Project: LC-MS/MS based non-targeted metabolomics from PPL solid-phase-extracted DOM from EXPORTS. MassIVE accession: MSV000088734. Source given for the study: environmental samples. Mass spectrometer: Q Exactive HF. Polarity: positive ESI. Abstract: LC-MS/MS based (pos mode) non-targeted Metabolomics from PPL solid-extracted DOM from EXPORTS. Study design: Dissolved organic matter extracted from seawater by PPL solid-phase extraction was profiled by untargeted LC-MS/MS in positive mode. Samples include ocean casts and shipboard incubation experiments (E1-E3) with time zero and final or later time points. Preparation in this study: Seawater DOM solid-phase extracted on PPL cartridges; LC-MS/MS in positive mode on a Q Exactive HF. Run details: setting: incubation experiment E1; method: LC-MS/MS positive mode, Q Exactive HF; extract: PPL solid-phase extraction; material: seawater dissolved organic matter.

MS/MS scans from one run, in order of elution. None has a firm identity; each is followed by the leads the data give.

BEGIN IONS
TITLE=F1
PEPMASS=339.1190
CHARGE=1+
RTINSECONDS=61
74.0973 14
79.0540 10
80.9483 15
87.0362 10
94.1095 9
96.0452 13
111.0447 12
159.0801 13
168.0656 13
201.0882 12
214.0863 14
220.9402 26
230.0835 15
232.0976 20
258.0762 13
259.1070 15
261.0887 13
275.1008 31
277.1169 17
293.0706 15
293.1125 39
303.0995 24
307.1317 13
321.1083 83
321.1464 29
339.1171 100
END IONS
Mass differences fit H2O to 321.1083, 2 H2O to 303.0995. Fragments with one fitting formula: 168.0656 C8H10NO3+, 111.0447 C6H7O2+, 96.0452 C5H6NO+, 79.0540 C6H7+.

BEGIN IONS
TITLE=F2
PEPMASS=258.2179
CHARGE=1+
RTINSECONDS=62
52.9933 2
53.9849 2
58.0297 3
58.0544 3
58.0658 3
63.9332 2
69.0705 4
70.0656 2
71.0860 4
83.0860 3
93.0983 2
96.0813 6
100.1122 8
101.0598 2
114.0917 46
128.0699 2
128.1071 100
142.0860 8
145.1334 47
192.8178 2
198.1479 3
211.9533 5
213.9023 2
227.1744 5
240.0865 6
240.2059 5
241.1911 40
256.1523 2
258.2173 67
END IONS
Tentatively 6-amino-N-[6-(methylamino)-6-oxohexyl]hexanamide, CNC(=O)CCCCCNC(=O)CCCCCN (C13H27N3O2, [M+H]+).
Peaks:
- 258.2173 C13H28N3O2+ (precursor)
- 241.1911 C13H25N2O2+ (loss of NH3)
- 145.1334 C7H17N2O+
- 142.0860 C7H12NO2+
- 128.1071 C7H14NO+
- 114.0917 C6H12NO+
- 100.1122 C6H14N+
- 96.0813 C6H10N+
- 71.0860 C5H11+
- 69.0705 C5H9+
Possible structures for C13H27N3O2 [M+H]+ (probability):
- 0.56 6-amino-N-[6-(methylamino)-6-oxohexyl]hexanamide, CNC(=O)CCCCCNC(=O)CCCCCN
- 0.44 not listed

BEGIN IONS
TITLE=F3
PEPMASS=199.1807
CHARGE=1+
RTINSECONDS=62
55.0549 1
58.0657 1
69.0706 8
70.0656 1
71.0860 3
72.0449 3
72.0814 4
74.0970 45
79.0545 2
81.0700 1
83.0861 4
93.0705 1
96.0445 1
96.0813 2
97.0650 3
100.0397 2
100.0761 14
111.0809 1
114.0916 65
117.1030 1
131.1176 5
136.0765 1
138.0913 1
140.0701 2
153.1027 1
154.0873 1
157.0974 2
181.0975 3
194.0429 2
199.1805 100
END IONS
Likely formula C11H22N2O ([M+H]+, ion C11H23N2O+).
Peaks:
- 199.1805 C11H23N2O+ (precursor)
- 131.1176 C6H15N2O+ (loss of C5H8)
- 114.0916 C6H12NO+ (loss of C5H11N)
- 100.0761 C5H10NO+ (loss of C6H13N)
- 97.0650 C6H9O+
- 83.0861 C6H11+
- 74.0970 C4H12N+
- 72.0814 C4H10N+
- 71.0860 C5H11+
- 69.0706 C5H9+

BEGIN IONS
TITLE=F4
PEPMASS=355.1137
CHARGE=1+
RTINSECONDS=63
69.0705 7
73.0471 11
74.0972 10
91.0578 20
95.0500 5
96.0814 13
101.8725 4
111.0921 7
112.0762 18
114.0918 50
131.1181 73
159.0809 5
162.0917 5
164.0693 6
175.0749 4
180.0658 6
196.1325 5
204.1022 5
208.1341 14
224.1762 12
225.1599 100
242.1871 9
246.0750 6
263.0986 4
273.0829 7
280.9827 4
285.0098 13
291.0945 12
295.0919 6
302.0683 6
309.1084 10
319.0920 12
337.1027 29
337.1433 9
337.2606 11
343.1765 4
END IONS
Likely siloxane background ion. A better scan would help confirm this.

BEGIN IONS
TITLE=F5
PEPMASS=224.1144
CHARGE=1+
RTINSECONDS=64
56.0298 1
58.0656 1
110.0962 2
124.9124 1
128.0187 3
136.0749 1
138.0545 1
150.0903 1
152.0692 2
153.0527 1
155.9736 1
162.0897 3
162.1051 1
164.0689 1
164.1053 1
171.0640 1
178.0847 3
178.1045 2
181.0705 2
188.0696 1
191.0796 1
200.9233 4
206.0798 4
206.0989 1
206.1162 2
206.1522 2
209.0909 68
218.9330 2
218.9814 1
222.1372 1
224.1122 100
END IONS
Unassigned.

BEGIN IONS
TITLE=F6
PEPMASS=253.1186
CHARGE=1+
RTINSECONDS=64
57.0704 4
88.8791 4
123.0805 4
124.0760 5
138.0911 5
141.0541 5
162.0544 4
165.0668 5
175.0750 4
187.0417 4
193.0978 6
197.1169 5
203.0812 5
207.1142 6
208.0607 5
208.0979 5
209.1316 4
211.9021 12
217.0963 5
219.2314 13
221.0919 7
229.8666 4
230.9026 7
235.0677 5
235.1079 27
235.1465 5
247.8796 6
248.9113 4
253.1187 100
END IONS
Likely formula C12H16N2O4 ([M+H]+, ion C12H17N2O4+).
Peaks:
- 253.1187 C12H17N2O4+ (precursor)
- 235.1079 C12H15N2O3+ (loss of H2O)
- 221.0919 C11H13N2O3+ (loss of CH4O)
- 208.0979 C11H14NO3+ (loss of CH3NO)
- 208.0607 C10H10NO4+ (loss of C2H7N)
- 207.1142 C11H15N2O2+ (loss of CH2O2)
- 203.0812 C11H11N2O2+ (loss of CH6O2)
- 197.1169 C11H17O3+ (loss of CN2O)
- 193.0978 C10H13N2O2+ (loss of C2H4O2)
- 175.0750 C11H11O2+ (loss of CH6N2O2)
- 165.0668 C8H9N2O2+ (loss of C4H8O2)
- 141.0541 C7H9O3+
- 138.0911 C8H12NO+
- 124.0760 C7H10NO+
- 123.0805 C8H11O+
- 57.0704 C4H9+
Possible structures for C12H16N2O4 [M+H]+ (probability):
- 0.29 3-ethyl-2,5-pyrazinedipropanoic acid, CCc1nc(CCC(=O)O)cnc1CCC(=O)O
- 0.03 OCC1Cc2nc3c(nc2CO1)C(CO)OCC3
- 0.68 not listed

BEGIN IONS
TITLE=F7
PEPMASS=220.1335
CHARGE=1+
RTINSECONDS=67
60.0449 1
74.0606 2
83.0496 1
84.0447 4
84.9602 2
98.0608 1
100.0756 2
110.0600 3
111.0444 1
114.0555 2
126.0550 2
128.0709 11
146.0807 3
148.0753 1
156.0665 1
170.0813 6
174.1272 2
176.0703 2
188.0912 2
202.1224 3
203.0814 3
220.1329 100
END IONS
Likely formula C13H17NO2 ([M+H]+, ion C13H18NO2+).
Peaks:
- 220.1329 C13H18NO2+ (precursor)
- 202.1224 C13H16NO+ (loss of H2O)
- 176.0703 C10H10NO2+ (loss of C3H8)
- 148.0753 C9H10NO+ (loss of C4H8O)
- 128.0709 C6H10NO2+ (loss of C7H8)
- 126.0550 C6H8NO2+ (loss of C7H10)
- 114.0555 C5H8NO2+
- 111.0444 C6H7O2+
- 110.0600 C6H8NO+
- 100.0756 C5H10NO+
- 98.0608 C5H8NO+
- 84.0447 C4H6NO+
- 83.0496 C5H7O+
- 74.0606 C3H8NO+
- 60.0449 C2H6NO+

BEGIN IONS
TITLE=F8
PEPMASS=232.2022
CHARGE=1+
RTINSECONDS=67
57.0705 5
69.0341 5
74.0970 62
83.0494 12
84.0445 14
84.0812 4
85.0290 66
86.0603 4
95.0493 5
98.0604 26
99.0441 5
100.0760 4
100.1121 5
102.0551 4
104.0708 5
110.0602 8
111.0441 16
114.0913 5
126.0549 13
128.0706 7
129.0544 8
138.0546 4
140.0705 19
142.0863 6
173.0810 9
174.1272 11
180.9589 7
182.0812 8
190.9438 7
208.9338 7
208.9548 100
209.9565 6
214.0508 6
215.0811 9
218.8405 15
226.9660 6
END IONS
Fragments with one fitting formula: 74.0970 C4H12N+, 57.0705 C4H9+.

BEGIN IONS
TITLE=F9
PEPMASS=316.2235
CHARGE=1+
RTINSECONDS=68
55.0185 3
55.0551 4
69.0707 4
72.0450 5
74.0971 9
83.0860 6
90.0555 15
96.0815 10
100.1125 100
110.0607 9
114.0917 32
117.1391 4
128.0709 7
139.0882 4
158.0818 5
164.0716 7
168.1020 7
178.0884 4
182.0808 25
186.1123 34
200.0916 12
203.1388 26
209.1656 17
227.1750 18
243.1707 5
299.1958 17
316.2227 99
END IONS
Likely formula C15H29N3O4 ([M+H]+, ion C15H30N3O4+).
Peaks:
- 316.2227 C15H30N3O4+ (precursor)
- 243.1707 C12H23N2O3+ (loss of C3H7NO)
- 209.1656 C12H21N2O+
- 203.1388 C9H19N2O3+
- 200.0916 C9H14NO4+
- 186.1123 C9H16NO3+
- 168.1020 C9H14NO2+
- 164.0716 C9H10NO2+
- 158.0818 C7H12NO3+
- 128.0709 C6H10NO2+
- 114.0917 C6H12NO+
- 110.0607 C6H8NO+
- 100.1125 C6H14N+
- 96.0815 C6H10N+
- 90.0555 C3H8NO2+
- 83.0860 C6H11+
- 74.0971 C4H12N+
- 72.0450 C3H6NO+
- 55.0551 C4H7+

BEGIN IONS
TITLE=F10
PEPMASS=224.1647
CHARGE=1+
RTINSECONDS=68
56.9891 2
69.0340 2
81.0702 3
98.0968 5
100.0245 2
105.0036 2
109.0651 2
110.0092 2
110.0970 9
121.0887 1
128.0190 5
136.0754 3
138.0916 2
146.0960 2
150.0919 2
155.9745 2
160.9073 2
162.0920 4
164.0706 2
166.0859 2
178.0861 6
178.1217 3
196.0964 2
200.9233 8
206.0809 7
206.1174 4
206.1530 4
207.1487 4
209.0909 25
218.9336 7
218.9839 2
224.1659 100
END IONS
Best ion formula, uncertain: C13H22NO2+. A better scan would help confirm this.

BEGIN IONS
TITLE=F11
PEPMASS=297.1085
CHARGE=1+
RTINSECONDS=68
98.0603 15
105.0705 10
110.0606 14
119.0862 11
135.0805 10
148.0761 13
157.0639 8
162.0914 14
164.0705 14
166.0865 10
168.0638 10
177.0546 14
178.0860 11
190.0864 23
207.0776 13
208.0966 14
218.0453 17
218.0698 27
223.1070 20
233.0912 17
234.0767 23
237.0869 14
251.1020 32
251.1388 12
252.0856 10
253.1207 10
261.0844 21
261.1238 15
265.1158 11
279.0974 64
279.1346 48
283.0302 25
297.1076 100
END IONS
Likely formula C13H16N2O6 ([M+H]+, ion C13H17N2O6+).
Peaks:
- 297.1076 C13H17N2O6+ (precursor)
- 279.0974 C13H15N2O5+ (loss of H2O)
- 237.0869 C11H13N2O4+ (loss of C2H4O2)
- 234.0767 C12H12NO4+ (loss of CH5NO2)
- 218.0698 C11H10N2O3+•
- 218.0453 C11H8NO4+ (loss of C2H9NO2)
- 208.0966 C11H14NO3+ (loss of C2H3NO3)
- 207.0776 C10H11N2O3+ (loss of C3H6O3)
- 190.0864 C11H12NO2+
- 178.0860 C10H12NO2+
- 177.0546 C10H9O3+
- 166.0865 C9H12NO2+
- 164.0705 C9H10NO2+
- 162.0914 C10H12NO+
- 148.0761 C9H10NO+
- 135.0805 C9H11O+
- 119.0862 C9H11+
- 110.0606 C6H8NO+
- 105.0705 C8H9+
- 98.0603 C5H8NO+
Possible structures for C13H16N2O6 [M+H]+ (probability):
- 0.14 Cc1ncc(CO)c(C=NC(CCC(=O)O)C(=O)O)c1O
- 0.86 not listed

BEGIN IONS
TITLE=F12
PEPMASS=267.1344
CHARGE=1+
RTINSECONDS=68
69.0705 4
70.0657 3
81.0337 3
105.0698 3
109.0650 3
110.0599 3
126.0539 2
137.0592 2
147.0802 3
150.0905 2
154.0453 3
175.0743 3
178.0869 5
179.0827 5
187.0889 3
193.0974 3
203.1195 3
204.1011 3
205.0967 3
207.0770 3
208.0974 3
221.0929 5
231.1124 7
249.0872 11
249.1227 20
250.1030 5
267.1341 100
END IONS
Best ion formula, uncertain: C13H19N2O4+.

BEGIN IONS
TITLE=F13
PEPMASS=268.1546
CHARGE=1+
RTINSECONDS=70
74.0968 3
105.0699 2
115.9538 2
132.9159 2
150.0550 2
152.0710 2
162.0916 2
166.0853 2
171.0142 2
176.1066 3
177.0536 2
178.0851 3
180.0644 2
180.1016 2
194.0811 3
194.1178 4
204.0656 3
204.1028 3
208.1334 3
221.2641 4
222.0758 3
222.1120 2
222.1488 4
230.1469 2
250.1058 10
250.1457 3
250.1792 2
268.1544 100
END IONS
Likely formula C14H21NO4 ([M+H]+, ion C14H22NO4+).

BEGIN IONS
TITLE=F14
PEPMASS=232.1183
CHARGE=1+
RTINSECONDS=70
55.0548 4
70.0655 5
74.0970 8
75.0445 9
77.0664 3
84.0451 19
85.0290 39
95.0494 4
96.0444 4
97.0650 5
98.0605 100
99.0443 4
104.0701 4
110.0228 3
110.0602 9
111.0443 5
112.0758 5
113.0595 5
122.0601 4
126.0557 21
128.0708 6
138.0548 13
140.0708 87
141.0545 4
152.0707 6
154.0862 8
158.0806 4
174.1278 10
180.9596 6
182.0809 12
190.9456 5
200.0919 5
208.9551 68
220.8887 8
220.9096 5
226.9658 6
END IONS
Best ion formula, uncertain: C10H18NO5+.
Peaks:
- 200.0919 C9H14NO4+ (loss of CH4O)
- 182.0809 C9H12NO3+ (loss of CH6O2)
- 154.0862 C8H12NO2+ (loss of C2H6O3)
- 152.0707 C8H10NO2+ (loss of C2H8O3)
- 140.0708 C7H10NO2+ (loss of C3H8O3)
- 138.0548 C7H8NO2+ (loss of C3H10O3)
- 128.0708 C6H10NO2+
- 126.0557 C6H8NO2+
- 113.0595 C6H9O2+
- 112.0758 C6H10NO+
- 111.0443 C6H7O2+
- 110.0602 C6H8NO+
- 104.0701 C4H10NO2+
- 98.0605 C5H8NO+
- 97.0650 C6H9O+
- 85.0290 C4H5O2+
- 84.0451 C4H6NO+
- 75.0445 C3H7O2+
- 74.0970 C4H12N+
- 70.0655 C4H8N+

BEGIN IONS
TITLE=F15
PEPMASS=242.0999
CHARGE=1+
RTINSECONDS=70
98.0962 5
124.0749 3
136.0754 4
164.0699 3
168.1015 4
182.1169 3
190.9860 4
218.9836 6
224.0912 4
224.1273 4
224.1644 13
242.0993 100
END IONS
The ion is C9H17NNaO5+. This ion alone may not settle the call.

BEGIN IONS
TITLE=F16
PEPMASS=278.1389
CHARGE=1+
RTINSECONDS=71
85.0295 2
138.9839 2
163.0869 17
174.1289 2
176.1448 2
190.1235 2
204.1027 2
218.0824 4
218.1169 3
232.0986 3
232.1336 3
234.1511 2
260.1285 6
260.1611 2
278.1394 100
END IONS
Best ion formula, uncertain: C15H20NO4+.
